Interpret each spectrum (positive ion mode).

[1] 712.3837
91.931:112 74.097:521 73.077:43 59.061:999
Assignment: Fragments with one fitting formula: 74.097 C4H12N+, 59.061 C2H7N2+. Formula: undetermined. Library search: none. Eluted at 4.3 min.

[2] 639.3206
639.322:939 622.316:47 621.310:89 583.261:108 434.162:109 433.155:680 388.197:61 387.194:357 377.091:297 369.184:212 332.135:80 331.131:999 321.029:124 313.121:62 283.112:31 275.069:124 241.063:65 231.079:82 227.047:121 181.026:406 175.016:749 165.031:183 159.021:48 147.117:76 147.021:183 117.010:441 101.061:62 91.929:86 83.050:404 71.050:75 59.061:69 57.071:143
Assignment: Mass differences fit C4H8 to 583.261. Fragments with one fitting formula: 59.061 C2H7N2+, 57.071 C4H9+. Formula: undetermined. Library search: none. Eluted at 4.3 min.

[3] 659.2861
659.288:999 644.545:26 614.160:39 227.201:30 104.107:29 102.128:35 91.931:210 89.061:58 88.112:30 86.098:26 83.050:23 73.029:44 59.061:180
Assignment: Fragments with one fitting formula: 104.107 C5H14NO+, 102.128 C6H16N+, 89.061 C4H9O2+, 88.112 C5H14N+, 86.098 C5H12N+, 73.029 C3H5O2+, 59.061 C2H7N2+. Commonly read as 89.061 (polyethylene glycol unit), though other structures fit. Formula: undetermined. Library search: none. Eluted at 4.2 min.

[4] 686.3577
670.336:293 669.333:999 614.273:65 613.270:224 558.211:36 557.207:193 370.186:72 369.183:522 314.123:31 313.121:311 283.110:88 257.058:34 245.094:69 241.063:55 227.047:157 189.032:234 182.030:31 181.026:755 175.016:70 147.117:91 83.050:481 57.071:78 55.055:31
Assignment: Ion C34H58NO9P2+, likely [M+NH4]+ of C34H54O9P2; structure open. Confidence 0.80. Eluted at 4.3 min.
Assigned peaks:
  669.333 C34H55O9P2+ (NH3 lost)
  613.270 C30H47O9P2+ (C4H11N lost)
  557.207 C26H39O9P2+
  369.183 C19H30O5P+
  313.121 C15H22O5P+
  283.110 C14H20O4P+
  245.094 C11H18O4P+
  241.063 C11H14O4P+
  227.047 C10H12O4P+
  189.032 C7H10O4P+
  181.026 C5H10O5P+
  175.016 C6H8O4P+
  147.117 C11H15+
  83.050 C5H7O+
  57.071 C4H9+

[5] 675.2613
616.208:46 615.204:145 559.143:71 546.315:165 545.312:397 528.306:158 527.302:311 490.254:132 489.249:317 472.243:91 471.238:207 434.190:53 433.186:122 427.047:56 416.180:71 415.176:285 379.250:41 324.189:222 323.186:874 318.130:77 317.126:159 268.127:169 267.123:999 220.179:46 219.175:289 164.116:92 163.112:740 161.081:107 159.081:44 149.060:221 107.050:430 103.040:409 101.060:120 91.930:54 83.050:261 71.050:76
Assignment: Tentative composition C33H50KO8P2+. This ion alone may not settle the call. Confidence 0.62. Eluted at 4.2 min.
Assigned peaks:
  615.204 C30H42KO7P2+ (C3H8O lost)
  559.143 C26H34KO7P2+
  427.047 C16H22KO7P2+
  379.250 C22H35O5+
  323.186 C18H27O5+
  267.123 C14H19O5+
  219.175 C15H23O+
  163.112 C11H15O+
  161.081 C7H13O4+
  159.081 C11H11O+
  149.060 C9H9O2+
  107.050 C7H7O+
  103.040 C4H7O3+
  101.060 C5H9O2+
  83.050 C5H7O+
  71.050 C4H7O+

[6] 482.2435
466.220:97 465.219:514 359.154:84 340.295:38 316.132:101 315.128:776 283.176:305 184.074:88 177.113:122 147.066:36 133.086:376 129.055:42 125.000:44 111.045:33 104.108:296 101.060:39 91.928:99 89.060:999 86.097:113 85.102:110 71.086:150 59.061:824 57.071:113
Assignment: Tentative composition C23H42Cl2NO5+. Confidence 0.69. Eluted at 4.2 min.
Assigned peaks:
  465.219 C23H39Cl2O5+ (NH3 lost)
  184.074 C6H15ClNO3+
  129.055 C6H9O3+
  125.000 C3H6ClO3+
  85.102 C6H13+
  71.086 C5H11+
  57.071 C4H9+

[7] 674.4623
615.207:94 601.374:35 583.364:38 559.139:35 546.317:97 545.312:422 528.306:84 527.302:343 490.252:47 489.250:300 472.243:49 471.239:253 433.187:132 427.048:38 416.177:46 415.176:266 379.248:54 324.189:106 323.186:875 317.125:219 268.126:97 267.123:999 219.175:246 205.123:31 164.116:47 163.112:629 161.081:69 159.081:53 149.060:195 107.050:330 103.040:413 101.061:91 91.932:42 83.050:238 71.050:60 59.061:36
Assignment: Likely CC(C)(C)c1cc(CCC(=O)OCC(CO)(CO)COC(=O)CCc2cc(C(C)(C)C)c(O)c(C(C)(C)C)c2)cc(C(C)(C)C)c1O (C39H60O8, [M+NH4]+). Likely class: Benzene and substituted derivatives. Confidence 0.75. Eluted at 4.2 min.
Candidates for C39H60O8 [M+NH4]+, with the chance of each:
  CC(C)(C)c1cc(CCC(=O)OCC(CO)(CO)COC(=O)CCc2cc(C(C)(C)C)c(O)c(C(C)(C)C)c2)cc(C(C)(C)C)c1O: 75%
  something else: 25%
Assigned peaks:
  545.312 C31H45O8+
  489.250 C27H37O8+
  433.187 C23H29O8+
  379.248 C22H35O5+
  323.186 C18H27O5+
  317.125 C14H21O8+
  267.123 C14H19O5+
  219.175 C15H23O+ from *Cc1cc(C(C)(C)C)c(O)c(C(C)(C)C)c1
  163.112 C11H15O+
  161.081 C7H13O4+
  159.081 C11H11O+
  149.060 C9H9O2+
  107.050 C7H7O+ hydroxybenzyl
  103.040 C4H7O3+
  101.061 C5H9O2+
  83.050 C5H7O+
  71.050 C4H7O+

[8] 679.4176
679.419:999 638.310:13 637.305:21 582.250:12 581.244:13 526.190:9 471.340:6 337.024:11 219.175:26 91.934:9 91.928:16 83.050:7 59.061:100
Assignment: Composition C39H60NaO8+; not identified further. This ion alone may not settle the call. Eluted at 4.3 min.

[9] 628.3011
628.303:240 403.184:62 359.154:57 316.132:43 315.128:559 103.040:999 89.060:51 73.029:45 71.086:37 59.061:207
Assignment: Fragments with one fitting formula: 103.040 C4H7O3+, 89.060 C4H9O2+, 59.061 C2H7N2+. Candidate ion formulas, none certain: C24H46N5O14+ 0.15. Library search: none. Eluted at 4.3 min.

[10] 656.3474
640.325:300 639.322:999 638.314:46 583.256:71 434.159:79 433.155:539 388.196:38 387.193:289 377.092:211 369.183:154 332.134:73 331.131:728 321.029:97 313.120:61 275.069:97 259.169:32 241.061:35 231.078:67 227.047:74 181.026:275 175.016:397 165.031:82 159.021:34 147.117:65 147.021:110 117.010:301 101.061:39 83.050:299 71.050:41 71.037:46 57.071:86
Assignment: Mass differences fit NH3 to 639.322. Fragments with one fitting formula: 57.071 C4H9+. Formula: undetermined. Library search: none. Eluted at 4.3 min.

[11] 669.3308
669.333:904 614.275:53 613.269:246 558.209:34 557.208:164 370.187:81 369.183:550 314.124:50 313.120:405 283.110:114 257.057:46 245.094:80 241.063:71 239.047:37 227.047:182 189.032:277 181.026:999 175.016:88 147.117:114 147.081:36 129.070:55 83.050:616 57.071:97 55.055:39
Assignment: Ion C34H55O9P2+, likely [M+H]+ of C34H54O9P2; structure open. Confidence 0.85. Eluted at 4.3 min.
Candidates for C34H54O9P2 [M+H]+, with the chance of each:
  COP(=O)(OCC1(CO)COP(=O)(Oc2ccc(C(C)(C)C)cc2C(C)(C)C)OC1)Oc1ccc(C(C)(C)C)cc1C(C)(C)C (in silico): 19%
  something else: 81%
Assigned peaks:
  669.333 C34H55O9P2+ precursor
  613.269 C30H47O9P2+ (C4H8 lost)
  557.208 C26H39O9P2+
  369.183 C19H30O5P+
  313.120 C15H22O5P+
  283.110 C14H20O4P+
  257.057 C11H14O5P+
  245.094 C11H18O4P+
  241.063 C11H14O4P+
  227.047 C10H12O4P+
  189.032 C7H10O4P+
  181.026 C5H10O5P+
  175.016 C6H8O4P+
  147.117 C11H15+
  129.070 C10H9+
  83.050 C5H7O+
  57.071 C4H9+

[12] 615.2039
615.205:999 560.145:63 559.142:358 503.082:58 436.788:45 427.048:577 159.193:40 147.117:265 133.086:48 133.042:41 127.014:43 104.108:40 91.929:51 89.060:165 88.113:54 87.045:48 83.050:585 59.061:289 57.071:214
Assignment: Mass differences fit C4H8 to 559.142. Fragments with one fitting formula: 104.108 C5H14NO+, 89.060 C4H9O2+, 88.113 C5H14N+, 87.045 C4H7O2+, 59.061 C2H7N2+, 57.071 C4H9+. Commonly read as 89.060 (polyethylene glycol unit), though other structures fit. Formula: undetermined. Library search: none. Eluted at 4.2 min.

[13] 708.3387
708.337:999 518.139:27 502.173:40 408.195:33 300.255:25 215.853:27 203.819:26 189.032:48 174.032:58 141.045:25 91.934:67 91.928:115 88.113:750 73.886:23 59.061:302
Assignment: Tentative composition C34H57NNaO9P2+. This ion alone may not settle the call. Confidence 0.77. Eluted at 4.3 min.
Assigned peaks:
  708.337 C34H57NNaO9P2+ precursor
  502.173 C20H35NNaO8P2+
  88.113 C5H14N+

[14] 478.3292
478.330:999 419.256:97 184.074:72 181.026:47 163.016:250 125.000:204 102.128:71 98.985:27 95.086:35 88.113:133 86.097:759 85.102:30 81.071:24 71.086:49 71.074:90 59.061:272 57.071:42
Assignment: Probably LPC 16:0, C24H50NO7P, as [M+H-H2O]+. Confidence 0.79. Eluted at 4.2 min.
Assigned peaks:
  478.330 C24H49NO6P+ precursor
  419.256 C21H40O6P+ (C3H9N lost)
  184.074 C5H15NO4P+
  181.026 C5H10O5P+
  163.016 C5H8O4P+
  125.000 C2H6O4P+
  102.128 C6H16N+
  95.086 C7H11+
  88.113 C5H14N+
  86.097 C5H12N+
  71.086 C5H11+
  57.071 C4H9+

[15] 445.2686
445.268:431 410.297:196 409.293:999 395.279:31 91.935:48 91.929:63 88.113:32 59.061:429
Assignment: Mass differences fit HCl to 409.293. Fragments with one fitting formula: 59.061 C2H7N2+. Formula: undetermined. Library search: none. Eluted at 4.2 min.

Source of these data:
Source: Homo sapiens
Instrument: Q-Exactive
Preparation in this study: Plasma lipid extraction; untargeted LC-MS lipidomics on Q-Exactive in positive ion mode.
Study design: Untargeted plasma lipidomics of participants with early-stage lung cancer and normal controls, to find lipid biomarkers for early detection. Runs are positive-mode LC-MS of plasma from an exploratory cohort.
Clinical group: normal control
Material: plasma
Method: positive mode LC-MS, Q-Exactive
Title: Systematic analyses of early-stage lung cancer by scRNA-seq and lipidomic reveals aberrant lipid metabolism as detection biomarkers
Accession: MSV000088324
